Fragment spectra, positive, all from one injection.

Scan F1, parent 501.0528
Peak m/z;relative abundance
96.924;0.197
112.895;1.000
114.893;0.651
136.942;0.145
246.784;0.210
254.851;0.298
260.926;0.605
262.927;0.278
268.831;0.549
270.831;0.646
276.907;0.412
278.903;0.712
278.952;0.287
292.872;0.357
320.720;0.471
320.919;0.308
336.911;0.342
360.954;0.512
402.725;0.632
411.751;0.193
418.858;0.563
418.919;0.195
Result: Likely inorganic or metal-containing ion. Elutes at 23 s.

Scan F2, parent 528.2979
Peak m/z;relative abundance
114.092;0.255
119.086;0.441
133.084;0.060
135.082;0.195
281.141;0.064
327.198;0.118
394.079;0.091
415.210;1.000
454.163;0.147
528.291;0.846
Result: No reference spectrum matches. Formula: undetermined. Low-mass fragments fit 119.086 C9H11+, 114.092 C6H12NO+. Elutes at 38 s.

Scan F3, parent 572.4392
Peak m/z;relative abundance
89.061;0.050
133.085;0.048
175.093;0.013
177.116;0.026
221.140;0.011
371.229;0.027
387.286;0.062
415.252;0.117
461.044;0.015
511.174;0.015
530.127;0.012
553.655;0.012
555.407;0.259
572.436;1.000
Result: Ion formula probably C28H62NO10+. This scan alone may not settle the call. Elutes at 67 s.

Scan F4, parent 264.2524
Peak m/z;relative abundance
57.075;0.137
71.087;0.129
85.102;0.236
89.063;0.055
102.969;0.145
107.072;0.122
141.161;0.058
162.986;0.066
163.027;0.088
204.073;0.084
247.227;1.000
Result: Ion formula probably C14H34NO3+. Another ion of the same compound would help confirm this. Elutes at 70 s.
Annotated peaks: m/z 247.227 C14H31O3+ loss of NH3; m/z 85.102 C6H13+

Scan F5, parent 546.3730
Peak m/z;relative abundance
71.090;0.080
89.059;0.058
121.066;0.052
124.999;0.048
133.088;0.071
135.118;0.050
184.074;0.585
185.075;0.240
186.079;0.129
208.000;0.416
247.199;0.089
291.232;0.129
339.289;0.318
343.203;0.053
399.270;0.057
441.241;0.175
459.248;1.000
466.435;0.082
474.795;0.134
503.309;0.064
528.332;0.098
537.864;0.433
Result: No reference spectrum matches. Formula: undetermined. Low-mass fragments fit 121.066 C8H9O+, 89.059 C4H9O2+. Elutes at 72 s.

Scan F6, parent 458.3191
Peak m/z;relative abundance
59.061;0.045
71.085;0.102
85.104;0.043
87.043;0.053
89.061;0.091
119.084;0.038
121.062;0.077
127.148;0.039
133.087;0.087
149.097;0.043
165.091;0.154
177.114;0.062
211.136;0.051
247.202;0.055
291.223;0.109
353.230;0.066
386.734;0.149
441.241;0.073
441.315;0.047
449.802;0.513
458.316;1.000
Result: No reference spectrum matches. Formula: undetermined. Low-mass fragments fit 149.097 C10H13O+, 133.087 C6H13O3+, 127.148 C9H19+, 89.061 C4H9O2+, 71.085 C5H11+, 59.061 C2H7N2+. Commonly read as 133.087 (polyethylene glycol unit), 89.061 (polyethylene glycol unit), though other structures fit. Elutes at 76 s.

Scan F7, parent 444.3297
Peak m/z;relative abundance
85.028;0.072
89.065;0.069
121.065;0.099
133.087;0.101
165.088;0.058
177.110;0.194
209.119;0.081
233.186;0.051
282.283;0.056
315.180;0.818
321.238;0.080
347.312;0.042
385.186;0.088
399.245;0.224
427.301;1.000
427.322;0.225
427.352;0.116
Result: The ion is C24H46NO6+. This scan alone may not settle the call. Elutes at 78 s.

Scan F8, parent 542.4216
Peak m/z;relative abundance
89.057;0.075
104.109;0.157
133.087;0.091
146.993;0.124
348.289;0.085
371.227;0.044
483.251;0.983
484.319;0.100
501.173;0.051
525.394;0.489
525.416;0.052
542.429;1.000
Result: Ion formula probably C27H60NO9+. This scan alone may not settle the call. Elutes at 89 s.

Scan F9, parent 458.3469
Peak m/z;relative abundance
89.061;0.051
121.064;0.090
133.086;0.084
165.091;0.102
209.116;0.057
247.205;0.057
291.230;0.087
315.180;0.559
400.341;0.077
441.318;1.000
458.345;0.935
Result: C25H48NO6+; most likely C25H44O6 as [M+NH4]+. No structure assigned. Elutes at 99 s.

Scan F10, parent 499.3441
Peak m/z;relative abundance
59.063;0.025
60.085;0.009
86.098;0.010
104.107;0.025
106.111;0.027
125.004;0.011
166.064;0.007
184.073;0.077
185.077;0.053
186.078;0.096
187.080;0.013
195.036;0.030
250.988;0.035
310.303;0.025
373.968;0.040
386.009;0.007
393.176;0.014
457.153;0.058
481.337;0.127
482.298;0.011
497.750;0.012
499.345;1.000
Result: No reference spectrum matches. Formula: undetermined. Precursor loses H2O to 481.337. Low-mass fragments fit 104.107 C5H14NO+. Commonly read as 104.107 (choline), though other structures fit. Elutes at 99 s.

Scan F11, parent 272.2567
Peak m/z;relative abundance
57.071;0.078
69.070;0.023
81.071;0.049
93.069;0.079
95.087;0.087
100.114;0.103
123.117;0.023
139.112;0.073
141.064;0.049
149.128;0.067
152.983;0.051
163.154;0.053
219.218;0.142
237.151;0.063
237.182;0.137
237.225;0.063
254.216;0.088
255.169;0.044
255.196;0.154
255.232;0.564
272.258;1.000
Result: The ion is C16H34NO2+. Elutes at 101 s.

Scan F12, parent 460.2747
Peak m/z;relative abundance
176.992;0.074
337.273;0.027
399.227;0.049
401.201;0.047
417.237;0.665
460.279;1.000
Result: A weak lead: LPE O-16:1, C21H44NO6P, [M+Na]+. Elutes at 122 s.
Annotated peaks: m/z 460.279 precursor; m/z 417.237 C19H39NaO6P+ loss of C2H5N; m/z 399.227 C19H37NaO5P+ loss of C2H7NO; m/z 337.273 C19H38NaO3+; m/z 176.992 C3H7NaO5P+

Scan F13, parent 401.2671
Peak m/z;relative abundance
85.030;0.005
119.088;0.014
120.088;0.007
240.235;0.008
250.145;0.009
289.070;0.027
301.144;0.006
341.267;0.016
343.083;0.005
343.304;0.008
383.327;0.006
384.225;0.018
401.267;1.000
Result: Ion formula probably C23H38NaO4+. Another ion of the same compound would help confirm this. Elutes at 137 s.

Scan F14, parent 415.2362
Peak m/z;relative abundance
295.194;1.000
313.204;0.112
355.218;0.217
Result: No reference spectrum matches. Formula candidates: C18H41O6P2+ (90% of fragment height). Precursor loses C2H4O2 to 355.218. Elutes at 137 s.

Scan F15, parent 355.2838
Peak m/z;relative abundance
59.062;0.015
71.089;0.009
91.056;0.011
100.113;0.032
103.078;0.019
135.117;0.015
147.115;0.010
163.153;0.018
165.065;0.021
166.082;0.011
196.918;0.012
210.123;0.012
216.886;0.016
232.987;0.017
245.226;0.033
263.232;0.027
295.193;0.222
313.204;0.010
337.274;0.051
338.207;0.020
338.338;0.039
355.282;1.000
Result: Ion formula probably C21H39O4+. Elutes at 147 s.

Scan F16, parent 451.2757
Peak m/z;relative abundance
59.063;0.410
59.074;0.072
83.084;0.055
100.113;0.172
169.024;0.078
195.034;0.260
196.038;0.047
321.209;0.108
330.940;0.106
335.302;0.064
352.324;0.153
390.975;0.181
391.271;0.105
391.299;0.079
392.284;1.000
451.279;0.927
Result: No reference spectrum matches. Formula: undetermined. Low-mass fragments fit 169.024 C6H5N2O4+, 100.113 C6H14N+, 83.084 C6H11+. Elutes at 148 s.

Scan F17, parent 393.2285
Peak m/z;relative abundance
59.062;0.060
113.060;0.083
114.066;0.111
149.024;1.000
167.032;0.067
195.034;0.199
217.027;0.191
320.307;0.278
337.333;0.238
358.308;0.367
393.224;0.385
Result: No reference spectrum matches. Formula: undetermined. Low-mass fragments fit 114.066 C4H8N3O+, 59.062 C2H7N2+. Elutes at 152 s.

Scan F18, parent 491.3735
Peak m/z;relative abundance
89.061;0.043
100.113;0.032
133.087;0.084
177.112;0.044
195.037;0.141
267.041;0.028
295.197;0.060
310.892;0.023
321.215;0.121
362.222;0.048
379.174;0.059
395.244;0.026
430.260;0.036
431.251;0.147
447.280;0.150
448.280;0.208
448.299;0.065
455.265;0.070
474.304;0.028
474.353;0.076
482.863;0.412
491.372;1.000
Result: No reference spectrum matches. Formula: undetermined. Low-mass fragments fit 100.113 C6H14N+, 89.061 C4H9O2+. Elutes at 180 s.

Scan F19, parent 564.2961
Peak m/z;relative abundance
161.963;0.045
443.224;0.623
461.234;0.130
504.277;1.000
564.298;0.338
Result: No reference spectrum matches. Formula candidates: C30H46NO7S+ (89% of fragment height); C28H47NNaO7S+ (94% of fragment height). Precursor loses C2H4O2 to 504.277. Elutes at 182 s.

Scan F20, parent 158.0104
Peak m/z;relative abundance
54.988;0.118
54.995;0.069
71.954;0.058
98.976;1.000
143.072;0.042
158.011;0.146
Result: Likely inorganic or metal-containing ion. Elutes at 208 s.

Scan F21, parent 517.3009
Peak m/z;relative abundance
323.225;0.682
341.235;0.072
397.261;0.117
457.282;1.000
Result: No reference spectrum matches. Formula candidates: C26H45O10+ (88% of fragment height). Precursor loses C2H4O2 to 457.282. Elutes at 217 s.

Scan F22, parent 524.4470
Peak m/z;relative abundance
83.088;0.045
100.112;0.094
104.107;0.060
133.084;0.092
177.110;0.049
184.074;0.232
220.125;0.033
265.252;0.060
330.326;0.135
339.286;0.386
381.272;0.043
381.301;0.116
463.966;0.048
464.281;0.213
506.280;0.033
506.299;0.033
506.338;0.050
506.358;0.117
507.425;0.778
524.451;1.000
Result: Ion formula probably C28H62NO7+. This scan alone may not settle the call. Elutes at 217 s.

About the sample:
Organism: Mus musculus
Run details: strain: BKS (C57BLKS/J); genotype: wild type; treatment: control diet; material: sciatic nerve; method: QTOF positive mode; time: 36 weeks of age
Project: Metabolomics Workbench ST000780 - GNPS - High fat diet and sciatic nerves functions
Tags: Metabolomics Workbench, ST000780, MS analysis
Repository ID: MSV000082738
